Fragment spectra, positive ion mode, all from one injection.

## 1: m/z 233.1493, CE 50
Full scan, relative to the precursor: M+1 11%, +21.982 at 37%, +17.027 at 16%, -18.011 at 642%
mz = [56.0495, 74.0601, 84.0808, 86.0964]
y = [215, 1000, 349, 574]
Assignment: C10H21N2O4+; most likely C10H20N2O4 as [M+H]+. No structure assigned. Likely class: Carboxylic acids and derivatives. Eluted at 942 s.
Possible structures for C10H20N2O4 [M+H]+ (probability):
Threonylleucine, CC(C)CC(NC(=O)C(N)C(C)O)C(=O)O, p=8%
2-[(3-amino-2-hydroxybutanoyl)amino]-4-methylpentanoic acid, CC(C)CC(NC(=O)C(O)C(C)N)C(=O)O, p=3%
other, p=89%

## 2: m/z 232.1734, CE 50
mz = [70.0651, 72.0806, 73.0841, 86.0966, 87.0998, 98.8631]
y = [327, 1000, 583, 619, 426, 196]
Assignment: [M+H]+ of C11H22N2O3; a weak lead is ValylIsoleucine, CCC(C)C(NC(=O)C(N)C(C)C)C(=O)O or something close to it. Likely class: Carboxylic acids and derivatives. The selected precursor is its M+1 isotope peak. Eluted at 942 s.

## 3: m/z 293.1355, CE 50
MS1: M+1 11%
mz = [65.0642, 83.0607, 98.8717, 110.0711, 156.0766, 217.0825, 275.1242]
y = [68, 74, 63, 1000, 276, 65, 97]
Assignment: [M+H]+ of C12H16N6O3; probably His-his, NC(Cc1c[nH]cn1)C(=O)NC(Cc1c[nH]cn1)C(=O)O or a near isomer. Eluted at 942 s.
Possible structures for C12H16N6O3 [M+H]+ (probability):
His-his, NC(Cc1c[nH]cn1)C(=O)NC(Cc1c[nH]cn1)C(=O)O, p=77%
other, p=23%

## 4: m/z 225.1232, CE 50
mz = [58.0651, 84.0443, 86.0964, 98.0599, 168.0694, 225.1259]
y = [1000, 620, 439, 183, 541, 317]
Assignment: Ion formula C11H17N2O3+; adduct and structure open. A better scan would help confirm this. The spectrum may be mixed. Eluted at 943 s.

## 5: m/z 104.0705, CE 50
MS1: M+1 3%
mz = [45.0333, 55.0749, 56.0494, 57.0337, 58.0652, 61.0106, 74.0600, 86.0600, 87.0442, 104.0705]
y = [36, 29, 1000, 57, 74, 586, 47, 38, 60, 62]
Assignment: C4H10NO2+; most likely C4H9NO2 as [M+H]+. No structure assigned. Eluted at 943 s.
Possible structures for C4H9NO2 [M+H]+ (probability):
(3-aminooxetan-3-yl)methanol, NC1(CO)COC1, p=11%
other, p=89%

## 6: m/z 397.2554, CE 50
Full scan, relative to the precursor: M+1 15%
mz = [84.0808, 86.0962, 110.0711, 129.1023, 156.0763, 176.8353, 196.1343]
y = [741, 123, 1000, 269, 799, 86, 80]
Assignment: [M+H]+ of C18H32N6O4; a weak lead is CC(C)CC(NC(=O)C(N)CCCCN)C(=O)NC(Cc1cnc[nH]1)C(=O)O or something close to it. Likely class: Polypeptides. Eluted at 943 s.
Possible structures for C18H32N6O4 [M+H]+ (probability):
CC(C)CC(NC(=O)C(N)CCCCN)C(=O)NC(Cc1cnc[nH]1)C(=O)O, p=8%
CCC(C)C(NC(=O)C(N)CCCCN)C(=O)NC(Cc1cnc[nH]1)C(=O)O, p=8%
other, p=84%

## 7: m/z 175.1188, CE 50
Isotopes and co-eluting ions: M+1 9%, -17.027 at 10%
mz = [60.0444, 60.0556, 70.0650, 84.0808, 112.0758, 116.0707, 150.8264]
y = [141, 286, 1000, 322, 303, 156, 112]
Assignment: Ion formula C6H15N4O2+; adduct and structure open. Likely class: Carboxylic acids and derivatives. A better scan would help confirm this. Eluted at 943 s.

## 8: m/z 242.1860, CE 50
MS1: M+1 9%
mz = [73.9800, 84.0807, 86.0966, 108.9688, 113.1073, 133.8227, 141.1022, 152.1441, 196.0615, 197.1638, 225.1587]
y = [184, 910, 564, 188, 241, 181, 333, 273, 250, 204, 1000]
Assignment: C12H24N3O2+; most likely C12H23N3O2 as [M+H]+. No structure assigned. Eluted at 943 s.
Possible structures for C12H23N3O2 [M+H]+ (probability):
3-(4-aminobutyl)-6-(2-methylpropyl)piperazine-2,5-dione, CC(C)CC1NC(=O)C(CCCCN)NC1=O, p=34%
3-(4-aminobutyl)-6-[(2S)-butan-2-yl]piperazine-2,5-dione, CCC(C)C1NC(=O)C(CCCCN)NC1=O (in silico), p=12%
other, p=54%

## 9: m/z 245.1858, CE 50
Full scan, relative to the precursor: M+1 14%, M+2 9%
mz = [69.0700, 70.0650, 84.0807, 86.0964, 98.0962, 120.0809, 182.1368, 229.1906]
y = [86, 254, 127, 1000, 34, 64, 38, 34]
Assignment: [M+H]+ of C12H24N2O3; a weak lead is H-Leu-Ile-OH, CCC(C)C(NC(=O)C(N)CC(C)C)C(=O)O or something close to it. Likely class: Carboxylic acids and derivatives. Eluted at 944 s.

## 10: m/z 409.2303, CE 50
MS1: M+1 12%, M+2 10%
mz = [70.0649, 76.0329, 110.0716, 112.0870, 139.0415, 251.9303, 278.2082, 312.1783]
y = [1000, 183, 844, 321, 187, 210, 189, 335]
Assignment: C17H29N8O4+; most likely C17H28N8O4 as [M+H]+. No structure assigned. Eluted at 944 s.
Possible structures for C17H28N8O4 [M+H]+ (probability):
NC(N)=NCCCC(NC(=O)C(Cc1cnc[nH]1)NC(=O)C1CCCN1)C(=O)O, p=16%
NC(N)=NCCCC(N)C(=O)NC(Cc1cnc[nH]1)C(=O)N1CCCC1C(=O)O, p=8%
other, p=76%

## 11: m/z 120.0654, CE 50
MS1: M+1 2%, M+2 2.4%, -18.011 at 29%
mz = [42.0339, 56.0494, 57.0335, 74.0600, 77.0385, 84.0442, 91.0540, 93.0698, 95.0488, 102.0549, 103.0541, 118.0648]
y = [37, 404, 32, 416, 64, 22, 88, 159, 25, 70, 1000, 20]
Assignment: Ion formula C4H10NO3+; adduct and structure open. Eluted at 945 s.

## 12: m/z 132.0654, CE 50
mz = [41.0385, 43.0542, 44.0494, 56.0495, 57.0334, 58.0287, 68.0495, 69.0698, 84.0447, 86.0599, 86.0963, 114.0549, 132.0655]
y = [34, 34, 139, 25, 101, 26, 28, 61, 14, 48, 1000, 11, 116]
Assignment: Ion formula C5H10NO3+; adduct and structure open. Some main peaks are unassigned, so the spectrum may be mixed. The spectrum may be mixed. Eluted at 945 s.

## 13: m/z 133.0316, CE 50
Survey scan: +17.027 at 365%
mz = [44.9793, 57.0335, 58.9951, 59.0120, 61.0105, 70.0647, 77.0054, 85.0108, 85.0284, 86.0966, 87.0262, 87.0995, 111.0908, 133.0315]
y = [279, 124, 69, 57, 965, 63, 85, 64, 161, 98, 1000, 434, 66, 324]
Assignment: C5H9O2S+; most likely C5H8O2S as [M+H]+. No structure assigned. Eluted at 945 s.
Possible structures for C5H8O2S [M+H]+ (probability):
3-methylsulfanyloxolan-2-one, CSC1CCOC1=O, p=19%
other, p=81%

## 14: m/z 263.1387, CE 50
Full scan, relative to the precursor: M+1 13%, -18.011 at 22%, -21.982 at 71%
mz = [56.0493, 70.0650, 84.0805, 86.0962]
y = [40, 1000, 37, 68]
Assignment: Ion formula probably C14H19N2O3+. Eluted at 945 s.

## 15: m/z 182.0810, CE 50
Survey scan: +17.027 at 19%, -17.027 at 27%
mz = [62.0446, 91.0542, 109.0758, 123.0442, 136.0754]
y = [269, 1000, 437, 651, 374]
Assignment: C9H12NO3+; most likely C9H11NO3 as [M+H]+. No structure assigned. Eluted at 945 s.
Possible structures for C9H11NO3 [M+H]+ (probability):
Tyrosine, NC(Cc1ccc(O)cc1)C(=O)O, p=34%
3-Hydroxyphenylalanine, NC(Cc1cccc(O)c1)C(=O)O, p=4%
other, p=62%

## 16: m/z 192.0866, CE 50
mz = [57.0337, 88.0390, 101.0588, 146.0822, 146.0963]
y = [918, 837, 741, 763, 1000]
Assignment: C7H14NO5+; most likely C7H13NO5 as [M+H]+. No structure assigned. Eluted at 945 s.
Possible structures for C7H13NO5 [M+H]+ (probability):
3,4-Dihydroxy-2-(hydroxymethyl)-1-pyrrolidineacetic acid, O=C(O)CN1CC(O)C(O)C1CO, p=7%
CC(O)COCC(=O)NCC(=O)O (in silico), p=4%
other, p=89%

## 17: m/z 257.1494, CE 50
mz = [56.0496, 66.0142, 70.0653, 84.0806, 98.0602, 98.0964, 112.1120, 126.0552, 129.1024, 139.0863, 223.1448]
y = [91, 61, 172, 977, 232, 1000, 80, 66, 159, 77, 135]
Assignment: C12H21N2O4+; most likely C12H20N2O4 as [M+H]+. No structure assigned. Likely class: Carboxylic acids and derivatives. The spectrum may be mixed. Eluted at 946 s.
Possible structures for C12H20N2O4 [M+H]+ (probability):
CCC(C)C(NC(=O)CN1CCCC1=O)C(=O)O, p=10%
CC(C)CC(NC(=O)C1CCCN1C=O)C(=O)O (in silico), p=6%
CCC(C)C(NC(=O)C1CCCN1C=O)C(=O)O (in silico), p=5%
CC(C)CC(NC(=O)CN1CCCC1=O)C(=O)O, p=3%
other, p=76%

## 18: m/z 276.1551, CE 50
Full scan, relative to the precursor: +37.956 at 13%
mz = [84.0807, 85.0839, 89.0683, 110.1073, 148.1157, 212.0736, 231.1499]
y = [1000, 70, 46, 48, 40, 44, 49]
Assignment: C11H22N3O5+; most likely C11H21N3O5 as [M+H]+. No structure assigned. Likely class: Carboxylic acids and derivatives. A better scan would help confirm this. Eluted at 946 s.
Possible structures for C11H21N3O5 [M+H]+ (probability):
lysylglutamic acid, NCCCCC(N)C(=O)NC(CCC(=O)O)C(=O)O, p=48%
gamma-Glutamyllysine, NCCCCC(NC(=O)CCC(N)C(=O)O)C(=O)O, p=3%
other, p=49%

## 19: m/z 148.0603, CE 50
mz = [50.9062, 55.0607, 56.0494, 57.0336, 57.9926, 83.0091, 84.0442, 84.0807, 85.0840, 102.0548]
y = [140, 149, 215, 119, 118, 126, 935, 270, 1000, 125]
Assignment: Ion formula C5H10NO4+; adduct and structure open. May be an in-source fragment. The spectrum may be mixed. Eluted at 946 s.

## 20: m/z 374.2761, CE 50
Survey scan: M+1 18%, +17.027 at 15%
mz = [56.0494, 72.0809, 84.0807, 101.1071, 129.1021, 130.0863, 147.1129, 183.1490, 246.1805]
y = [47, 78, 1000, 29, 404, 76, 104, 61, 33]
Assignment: [M+H]+ of C17H35N5O4; a weak lead is lysylvalyllysine, CC(C)C(NC(=O)C(N)CCCCN)C(=O)NC(CCCCN)C(=O)O or something close to it. Likely class: Polypeptides. Eluted at 947 s.
Possible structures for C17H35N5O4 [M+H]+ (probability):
lysylvalyllysine, CC(C)C(NC(=O)C(N)CCCCN)C(=O)NC(CCCCN)C(=O)O, p=52%
other, p=48%

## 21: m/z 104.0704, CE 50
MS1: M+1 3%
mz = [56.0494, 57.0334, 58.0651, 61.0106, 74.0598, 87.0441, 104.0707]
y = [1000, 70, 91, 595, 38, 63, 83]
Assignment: C4H10NO2+; most likely C4H9NO2 as [M+H]+. No structure assigned. Eluted at 948 s.
Possible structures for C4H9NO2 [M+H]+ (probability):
(3-aminooxetan-3-yl)methanol, NC1(CO)COC1, p=11%
other, p=89%

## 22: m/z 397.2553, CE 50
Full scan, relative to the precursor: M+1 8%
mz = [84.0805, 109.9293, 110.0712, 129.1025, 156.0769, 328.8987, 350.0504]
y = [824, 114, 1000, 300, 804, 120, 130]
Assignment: [M+H]+ of C18H32N6O4; a weak lead is CC(C)CC(NC(=O)C(N)CCCCN)C(=O)NC(Cc1cnc[nH]1)C(=O)O or something close to it. Likely class: Polypeptides. Eluted at 948 s.
Possible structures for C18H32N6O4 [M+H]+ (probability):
CC(C)CC(NC(=O)C(N)CCCCN)C(=O)NC(Cc1cnc[nH]1)C(=O)O, p=8%
CCC(C)C(NC(=O)C(N)CCCCN)C(=O)NC(Cc1cnc[nH]1)C(=O)O, p=8%
other, p=84%

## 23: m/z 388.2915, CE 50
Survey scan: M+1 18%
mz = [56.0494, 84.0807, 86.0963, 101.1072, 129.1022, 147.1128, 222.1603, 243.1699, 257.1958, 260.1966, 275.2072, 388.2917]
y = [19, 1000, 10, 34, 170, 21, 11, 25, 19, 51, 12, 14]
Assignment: C18H38N5O4+; most likely C18H37N5O4 as [M+H]+. No structure assigned. Eluted at 948 s.
Possible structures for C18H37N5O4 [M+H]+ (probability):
lysylleucyllysine, CC(C)CC(NC(=O)C(N)CCCCN)C(=O)NC(CCCCN)C(=O)O, p=13%
leucyllysyllysine, CC(C)CC(N)C(=O)NC(CCCCN)C(=O)NC(CCCCN)C(=O)O, p=4%
lysylisoleucyllysine, CCC(C)C(NC(=O)C(N)CCCCN)C(=O)NC(CCCCN)C(=O)O, p=4%
other, p=79%

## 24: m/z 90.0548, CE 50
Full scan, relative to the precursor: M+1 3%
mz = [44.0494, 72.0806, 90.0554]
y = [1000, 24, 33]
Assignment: Tentatively Alanine, CC(N)C(=O)O (C3H7NO2, [M+H]+). Eluted at 949 s.
Possible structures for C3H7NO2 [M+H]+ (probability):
Alanine, CC(N)C(=O)O, p=51%
Sarcosine, CNCC(=O)O, p=13%
other, p=36%

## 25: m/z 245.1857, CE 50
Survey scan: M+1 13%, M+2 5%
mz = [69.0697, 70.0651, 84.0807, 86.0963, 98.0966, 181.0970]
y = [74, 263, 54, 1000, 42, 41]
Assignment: [M+H]+ of C12H24N2O3; a weak lead is H-Leu-Ile-OH, CCC(C)C(NC(=O)C(N)CC(C)C)C(=O)O or something close to it. Likely class: Carboxylic acids and derivatives. Eluted at 949 s.

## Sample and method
Sample origin: Escherichia coli
Acquired on: Thermo Orbitrap Exploris 240
Material: culture supernatant
Strain: clinical isolate
Dose: 4x MIC
Time: 4 h
Study: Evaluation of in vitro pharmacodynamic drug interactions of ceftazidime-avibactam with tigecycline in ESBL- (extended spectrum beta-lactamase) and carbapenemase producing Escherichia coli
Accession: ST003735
